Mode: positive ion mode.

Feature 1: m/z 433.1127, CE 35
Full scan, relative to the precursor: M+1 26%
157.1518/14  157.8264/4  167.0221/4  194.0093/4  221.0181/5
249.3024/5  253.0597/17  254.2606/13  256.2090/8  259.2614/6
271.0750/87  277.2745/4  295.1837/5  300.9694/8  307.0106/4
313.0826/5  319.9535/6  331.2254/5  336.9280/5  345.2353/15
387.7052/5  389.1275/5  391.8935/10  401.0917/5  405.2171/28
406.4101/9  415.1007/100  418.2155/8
Tentative composition C21H21O10+. Retention 45.0 min.
Peak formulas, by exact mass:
- 271.0750 = C19H11O2+
- 415.1007 = C21H19O9+

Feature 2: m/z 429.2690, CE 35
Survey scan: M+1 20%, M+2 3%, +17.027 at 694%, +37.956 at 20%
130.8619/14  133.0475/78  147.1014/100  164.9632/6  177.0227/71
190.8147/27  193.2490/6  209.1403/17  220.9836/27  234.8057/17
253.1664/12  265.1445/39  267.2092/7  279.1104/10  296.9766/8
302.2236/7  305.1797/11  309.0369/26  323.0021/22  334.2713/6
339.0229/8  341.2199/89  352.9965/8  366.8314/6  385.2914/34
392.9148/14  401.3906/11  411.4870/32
Tentative composition C19H41O10+. Much of the strong signal is not assigned to this ion. Retention 43.7 min.

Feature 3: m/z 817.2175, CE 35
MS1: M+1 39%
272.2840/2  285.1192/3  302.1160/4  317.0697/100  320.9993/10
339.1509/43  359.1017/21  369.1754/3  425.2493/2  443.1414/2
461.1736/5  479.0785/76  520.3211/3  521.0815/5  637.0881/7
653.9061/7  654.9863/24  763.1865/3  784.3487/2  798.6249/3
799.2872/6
Tentative composition C38H41O20+. A better scan would help confirm this. Retention 45.1 min.

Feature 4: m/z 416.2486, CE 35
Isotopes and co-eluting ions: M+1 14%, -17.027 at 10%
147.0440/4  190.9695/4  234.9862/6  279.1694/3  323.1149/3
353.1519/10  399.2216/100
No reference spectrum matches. Tentative formulas, best first: C17H38NO10+ (62% of fragment height). Top candidate: [M+NH4]+ of C17H34O10. Assuming C17H38NO10+: assigned ions: 399.2216 C17H35O10+, 147.0440 C9H7O2+. Neutral losses: NH3 to 399.2216. Retention 43.4 min.

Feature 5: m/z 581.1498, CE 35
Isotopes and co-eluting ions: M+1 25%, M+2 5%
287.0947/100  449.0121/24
Tentative composition C26H29O15+. A better scan would help confirm this. Retention 44.3 min.

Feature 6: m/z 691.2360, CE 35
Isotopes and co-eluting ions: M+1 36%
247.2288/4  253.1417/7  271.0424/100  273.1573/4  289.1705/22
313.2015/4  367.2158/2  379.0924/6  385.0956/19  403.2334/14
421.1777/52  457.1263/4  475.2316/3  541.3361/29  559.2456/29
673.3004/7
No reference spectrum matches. No confident formula. Retention 43.4 min.

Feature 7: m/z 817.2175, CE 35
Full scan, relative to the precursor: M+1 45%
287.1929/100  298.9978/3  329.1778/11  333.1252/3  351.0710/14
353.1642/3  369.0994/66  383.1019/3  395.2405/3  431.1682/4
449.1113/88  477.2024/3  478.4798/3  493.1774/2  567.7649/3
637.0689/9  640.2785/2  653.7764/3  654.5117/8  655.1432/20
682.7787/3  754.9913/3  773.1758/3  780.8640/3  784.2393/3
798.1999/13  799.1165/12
Tentative composition C38H41O20+. A better scan would help confirm this. Retention 44.7 min.

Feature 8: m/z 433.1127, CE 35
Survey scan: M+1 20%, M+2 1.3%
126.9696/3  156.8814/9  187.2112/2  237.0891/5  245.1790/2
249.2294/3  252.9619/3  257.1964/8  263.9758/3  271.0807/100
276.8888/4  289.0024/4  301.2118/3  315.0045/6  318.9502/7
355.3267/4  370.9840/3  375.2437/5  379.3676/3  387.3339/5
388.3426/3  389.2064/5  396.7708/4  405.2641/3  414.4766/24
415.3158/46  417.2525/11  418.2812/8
Tentative composition C21H21O10+. Retention 45.0 min.
Peak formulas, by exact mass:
- 271.0807 = C12H15O7+

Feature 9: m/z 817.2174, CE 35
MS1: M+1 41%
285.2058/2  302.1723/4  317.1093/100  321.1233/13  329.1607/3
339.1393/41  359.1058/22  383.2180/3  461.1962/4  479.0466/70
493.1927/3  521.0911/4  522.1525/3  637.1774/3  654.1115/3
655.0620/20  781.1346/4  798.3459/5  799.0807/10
Tentative composition C38H41O20+. A better scan would help confirm this. Retention 45.1 min.
Peak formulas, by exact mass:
- 317.1093 = C10H21O11+
- 339.1393 = C24H19O2+
- 359.1058 = C26H15O2+
- 479.0466 = C20H15O14+

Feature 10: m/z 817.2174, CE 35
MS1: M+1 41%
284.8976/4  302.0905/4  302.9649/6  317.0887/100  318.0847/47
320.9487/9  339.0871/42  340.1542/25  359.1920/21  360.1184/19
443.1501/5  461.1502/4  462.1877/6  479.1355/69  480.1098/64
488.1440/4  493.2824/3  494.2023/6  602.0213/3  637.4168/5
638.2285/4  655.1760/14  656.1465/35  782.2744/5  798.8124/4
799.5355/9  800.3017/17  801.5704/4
Tentative composition C38H41O20+. A better scan would help confirm this. Retention 45.2 min.

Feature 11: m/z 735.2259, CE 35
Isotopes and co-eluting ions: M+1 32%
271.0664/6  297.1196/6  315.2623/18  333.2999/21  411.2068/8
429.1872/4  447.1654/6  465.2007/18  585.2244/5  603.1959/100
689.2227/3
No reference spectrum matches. No confident formula. Retention 43.4 min.

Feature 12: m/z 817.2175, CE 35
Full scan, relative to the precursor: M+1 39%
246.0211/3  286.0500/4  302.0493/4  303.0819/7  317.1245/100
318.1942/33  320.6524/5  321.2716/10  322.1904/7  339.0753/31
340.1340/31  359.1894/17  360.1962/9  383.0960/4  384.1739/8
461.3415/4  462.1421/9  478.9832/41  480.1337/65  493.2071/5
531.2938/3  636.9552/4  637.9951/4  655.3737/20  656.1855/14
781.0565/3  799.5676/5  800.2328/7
Tentative composition C38H41O20+. A better scan would help confirm this. Retention 45.1 min.

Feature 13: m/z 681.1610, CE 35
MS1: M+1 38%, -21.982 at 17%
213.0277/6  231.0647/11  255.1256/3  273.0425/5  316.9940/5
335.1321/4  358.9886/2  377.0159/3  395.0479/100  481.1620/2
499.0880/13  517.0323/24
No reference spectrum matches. Tentative formulas, best first: C25H33N2O20+ (95% of fragment height). Retention 44.8 min.

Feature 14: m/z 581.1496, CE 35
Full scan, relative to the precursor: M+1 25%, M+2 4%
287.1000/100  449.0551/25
Tentative composition C26H29O15+. A better scan would help confirm this. Retention 44.2 min.

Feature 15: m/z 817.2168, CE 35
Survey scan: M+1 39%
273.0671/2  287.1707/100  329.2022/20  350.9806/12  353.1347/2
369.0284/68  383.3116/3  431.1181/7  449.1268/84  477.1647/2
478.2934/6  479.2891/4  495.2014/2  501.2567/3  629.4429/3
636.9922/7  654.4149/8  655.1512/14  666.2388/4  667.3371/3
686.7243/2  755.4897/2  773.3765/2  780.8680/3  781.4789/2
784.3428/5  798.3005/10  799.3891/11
Tentative composition C38H41O20+. A better scan would help confirm this. Retention 44.7 min.

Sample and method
Listed for the study as a whole: Petroselinum crispum, blank sample
Mass spectrometer: LTQ-FT (Thermo Fisher Scientific)
Run details: organism: Petroselinum crispum; treatment: greenhouse grown, 15N labeled; cultivar: Paramount
Project: LC-MS analysis of parsley
Accession: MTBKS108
